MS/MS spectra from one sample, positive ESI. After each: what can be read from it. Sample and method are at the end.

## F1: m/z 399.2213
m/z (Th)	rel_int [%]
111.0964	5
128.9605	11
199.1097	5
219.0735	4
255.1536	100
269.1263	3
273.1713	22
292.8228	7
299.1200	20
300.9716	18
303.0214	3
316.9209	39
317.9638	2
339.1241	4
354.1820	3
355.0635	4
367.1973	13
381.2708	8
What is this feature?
Best ion formula, uncertain: C16H32N4NaO6+. Another ion of the same compound would help confirm this. Retention time: 3.4 min.

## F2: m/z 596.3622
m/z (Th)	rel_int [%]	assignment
93.0699	6	C7H9+
121.0646	100	C8H9O+ (piece *CCOc1ccccc1)
133.0856	45	C6H13O3+ (piece *CCOCCOCCO)
147.0800	11	C10H11O+
149.0960	3
165.0907	52	C10H13O2+ (piece *CCOCCOc1ccccc1)
177.1118	8	C8H17O4+ (piece *CCOCCOCCOCCO)
209.1168	14	C12H17O3+ (piece *CCOCCOCCOc1ccccc1)
What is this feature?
[M+NH4]+ of C28H50O12, probably OCCOCCOCCOCCOCCOCCOCCOCCOCCOCCOCCOc1ccccc1. Likely class: Phenol ethers. Retention time: 4.6 min.
Structure candidates for C28H50O12 [M+NH4]+, most likely first: OCCOCCOCCOCCOCCOCCOCCOCCOCCOCCOCCOc1ccccc1, p=74%; not listed, p=26%

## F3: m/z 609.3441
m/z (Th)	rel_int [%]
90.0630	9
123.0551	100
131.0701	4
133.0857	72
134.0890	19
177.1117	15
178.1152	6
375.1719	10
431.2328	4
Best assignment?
Small ions: 133.0857 C6H13O3+, 123.0551 C6H7N2O+. Possible markers: 133.0857 (polyethylene glycol unit). Retention time: 3.2 min.

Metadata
Source: Mus musculus
Instrument: LTQ Orbitrap Velos Pro
Study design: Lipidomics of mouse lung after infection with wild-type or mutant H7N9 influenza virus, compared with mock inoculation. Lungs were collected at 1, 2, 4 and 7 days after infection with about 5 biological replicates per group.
Sample metadata: time: 1 days; method: lipidomics LC-MS/MS positive mode, LTQ Orbitrap Velos Pro; material: lung
Title: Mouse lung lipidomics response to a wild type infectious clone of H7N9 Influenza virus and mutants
